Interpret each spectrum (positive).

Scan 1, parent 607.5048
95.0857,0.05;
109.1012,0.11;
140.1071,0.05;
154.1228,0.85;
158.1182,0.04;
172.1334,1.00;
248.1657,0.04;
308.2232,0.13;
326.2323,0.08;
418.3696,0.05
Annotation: Best ion formula, uncertain: C36H67N2O5+. (p = 0.84). RT = 11.3 min.
Peak formulas, by exact mass: 418.3696: C27H48NO2+ loss of C9H19NO3; 326.2323: C18H32NO4+; 308.2232: C18H30NO3+; 172.1334: C9H18NO2+; 158.1182: C8H16NO2+; 154.1228: C9H16NO+; 140.1071: C8H14NO+; 109.1012: C8H13+; 95.0857: C7H11+

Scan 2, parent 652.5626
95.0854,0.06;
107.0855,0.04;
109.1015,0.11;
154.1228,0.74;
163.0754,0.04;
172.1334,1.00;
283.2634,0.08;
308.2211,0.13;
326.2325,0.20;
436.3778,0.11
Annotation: Best ion formula, uncertain: C38H74N3O5+. Another ion of the same compound would help confirm this. (p = 0.53). RT = 11.3 min.
Peak formulas, by exact mass: 436.3778: C27H50NO3+; 326.2325: C18H32NO4+; 283.2634: C18H35O2+; 172.1334: C9H18NO2+; 163.0754: C10H11O2+; 154.1228: C9H16NO+; 109.1015: C8H13+; 107.0855: C8H11+; 95.0854: C7H11+

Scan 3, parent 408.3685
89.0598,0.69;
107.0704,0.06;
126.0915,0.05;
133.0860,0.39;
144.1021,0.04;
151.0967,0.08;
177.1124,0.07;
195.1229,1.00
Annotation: Tentatively 2-[2-[2-(2-tetradecoxyethoxy)ethoxy]ethoxy]ethanol, CCCCCCCCCCCCCCOCCOCCOCCOCCO or a related isomer (C22H46O5, [M+NH4]+). Likely class: Organooxygen compounds. (p = 0.64). RT = 11.4 min.
Chance of each structure for C22H46O5 [M+NH4]+: 2-[2-[2-(2-tetradecoxyethoxy)ethoxy]ethoxy]ethanol, CCCCCCCCCCCCCCOCCOCCOCCOCCO: 0.64; none of these: 0.36
Peak formulas, by exact mass: 195.1229: C8H19O5+; 151.0967: C6H15O4+; 107.0704: C4H11O3+

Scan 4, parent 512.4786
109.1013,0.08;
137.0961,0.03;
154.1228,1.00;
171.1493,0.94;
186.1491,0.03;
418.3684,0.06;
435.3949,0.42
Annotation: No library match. Tentative formulas, best first: C30H62N3O3+ (score 0.79, explains 94%). If right, neutral C30H61N3O3, [M+H]+. If C30H62N3O3+: assigned ions: 435.3949 C27H51N2O2+, 171.1493 C9H19N2O+, 154.1228 C9H16NO+, 109.1013 C8H13+. RT = 11.4 min

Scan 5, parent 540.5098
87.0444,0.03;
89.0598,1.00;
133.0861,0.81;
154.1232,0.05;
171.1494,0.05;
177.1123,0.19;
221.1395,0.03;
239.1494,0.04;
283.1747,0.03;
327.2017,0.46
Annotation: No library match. No confident formula. Small ions: 133.0861 C6H13O3+, 89.0598 C4H9O2+. Often a marker: 133.0861 (polyethylene glycol unit), 89.0598 (polyethylene glycol unit); isomers are possible. RT = 11.4 min

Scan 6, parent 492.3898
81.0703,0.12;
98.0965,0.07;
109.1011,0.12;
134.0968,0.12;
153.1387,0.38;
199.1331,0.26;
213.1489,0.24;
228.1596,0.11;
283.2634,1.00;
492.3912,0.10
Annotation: Best ion formula, uncertain: C26H54NO7+. Another ion of the same compound would help confirm this. (p = 0.77). RT = 11.4 min.
Peak formulas, by exact mass: 492.3912: C26H54NO7+ precursor; 283.2634: C18H35O2+; 228.1596: C12H22NO3+; 213.1489: C12H21O3+; 199.1331: C11H19O3+; 134.0968: C9H12N+; 109.1011: C8H13+; 98.0965: C6H12N+; 81.0703: C6H9+

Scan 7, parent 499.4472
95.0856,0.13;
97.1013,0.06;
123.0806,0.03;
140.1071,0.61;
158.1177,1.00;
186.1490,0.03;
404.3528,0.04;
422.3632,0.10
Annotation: Best ion formula, uncertain: C29H59N2O4+. Likely class: Fatty Acyls. (p = 0.85). RT = 11.4 min.
Peak formulas, by exact mass: 422.3632: C26H48NO3+ loss of C3H11NO; 404.3528: C26H46NO2+ loss of C3H13NO2; 158.1177: C8H16NO2+; 140.1071: C8H14NO+; 97.1013: C7H13+; 95.0856: C7H11+

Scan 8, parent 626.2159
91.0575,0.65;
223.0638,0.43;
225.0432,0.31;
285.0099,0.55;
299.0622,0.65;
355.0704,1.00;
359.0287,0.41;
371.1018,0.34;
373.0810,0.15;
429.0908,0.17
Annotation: Reads as siloxane background ion. (p = 0.95). RT = 11.4 min

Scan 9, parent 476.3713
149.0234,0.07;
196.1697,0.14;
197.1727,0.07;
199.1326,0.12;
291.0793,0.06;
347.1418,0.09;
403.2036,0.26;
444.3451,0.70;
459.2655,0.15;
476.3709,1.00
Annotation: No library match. No confident formula. Mass differences fit CH4O to 444.3451. RT = 11.4 min

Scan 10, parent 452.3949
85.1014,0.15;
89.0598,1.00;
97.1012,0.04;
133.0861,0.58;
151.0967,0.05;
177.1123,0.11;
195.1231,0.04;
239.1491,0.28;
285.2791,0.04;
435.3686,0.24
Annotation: Likely CCCCCCCCCCCCCCOCCOCCOCCOCCOCCO or a close isomer (C24H50O6, [M+NH4]+). Likely class: Organooxygen compounds. (p = 0.73). RT = 11.4 min.
Chance of each structure for C24H50O6 [M+NH4]+: CCCCCCCCCCCCCCOCCOCCOCCOCCOCCO: 0.73; none of these: 0.27
Peak formulas, by exact mass: 435.3686: C24H51O6+ loss of NH3; 239.1491: C10H23O6+; 151.0967: C6H15O4+; 97.1012: C7H13+; 85.1014: C6H13+

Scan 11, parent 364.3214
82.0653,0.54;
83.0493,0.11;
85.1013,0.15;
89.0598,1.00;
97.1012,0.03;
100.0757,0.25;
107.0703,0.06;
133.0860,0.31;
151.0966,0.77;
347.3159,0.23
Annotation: Ion formula C23H42NO2+; adduct and structure open. A better scan would help confirm this. (p = 0.97). RT = 11.4 min.
Peak formulas, by exact mass: 100.0757: C5H10NO+; 85.1013: C6H13+; 83.0493: C5H7O+; 82.0653: C5H8N+

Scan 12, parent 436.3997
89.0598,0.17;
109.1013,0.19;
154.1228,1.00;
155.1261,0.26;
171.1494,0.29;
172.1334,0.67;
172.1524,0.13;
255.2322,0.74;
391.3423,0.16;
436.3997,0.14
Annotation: Best ion formula, uncertain: C24H54NO5+. (p = 0.60). RT = 11.4 min.
Peak formulas, by exact mass: 436.3997: C24H54NO5+ precursor; 391.3423: C22H47O5+ loss of C2H7N; 172.1334: C9H18NO2+; 154.1228: C9H16NO+; 109.1013: C8H13+

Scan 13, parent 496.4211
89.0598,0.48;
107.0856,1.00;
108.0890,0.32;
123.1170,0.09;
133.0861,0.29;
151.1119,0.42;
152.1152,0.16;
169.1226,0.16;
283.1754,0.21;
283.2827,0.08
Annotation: Tentatively 3,6,9,12,15,18-Hexaoxadotriacontan-1-ol, CCCCCCCCCCCCCCOCCOCCOCCOCCOCCOCCO or a related isomer (C26H54O7, [M+NH4]+). (p = 0.50). RT = 11.5 min.
Chance of each structure for C26H54O7 [M+NH4]+: 3,6,9,12,15,18-Hexaoxadotriacontan-1-ol, CCCCCCCCCCCCCCOCCOCCOCCOCCOCCOCCO: 0.27; none of these: 0.73
Peak formulas, by exact mass: 283.1754: C12H27O7+; 169.1226: C10H17O2+; 151.1119: C10H15O+; 123.1170: C9H15+; 107.0856: C8H11+

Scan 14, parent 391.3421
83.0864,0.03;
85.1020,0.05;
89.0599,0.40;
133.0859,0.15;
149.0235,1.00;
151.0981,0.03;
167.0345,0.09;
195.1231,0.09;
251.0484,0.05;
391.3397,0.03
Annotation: Ion formula C22H47O5+; adduct and structure open. RT = 11.5 min

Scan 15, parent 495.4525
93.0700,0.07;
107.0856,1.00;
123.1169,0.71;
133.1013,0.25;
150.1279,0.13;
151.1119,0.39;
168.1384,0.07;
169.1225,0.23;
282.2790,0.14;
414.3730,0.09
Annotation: Best ion formula, uncertain: C30H59N2O3+. Another ion of the same compound would help confirm this. (p = 0.74). RT = 11.5 min.
Peak formulas, by exact mass: 414.3730: C28H48NO+ loss of C2H11NO2; 282.2790: C18H36NO+; 169.1225: C10H17O2+; 168.1384: C10H18NO+; 151.1119: C10H15O+; 150.1279: C10H16N+; 133.1013: C10H13+; 123.1169: C9H15+; 107.0856: C8H11+; 93.0700: C7H9+

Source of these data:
Source given for the study: environmental samples
MS platform: Q Exactive
Study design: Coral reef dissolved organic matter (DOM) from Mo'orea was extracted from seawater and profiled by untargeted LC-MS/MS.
Method: Q Exactive LC-MS/MS, PPL extract
Material: seawater DOM (PPL extract)
Setting: coral reef, Mo'orea
Data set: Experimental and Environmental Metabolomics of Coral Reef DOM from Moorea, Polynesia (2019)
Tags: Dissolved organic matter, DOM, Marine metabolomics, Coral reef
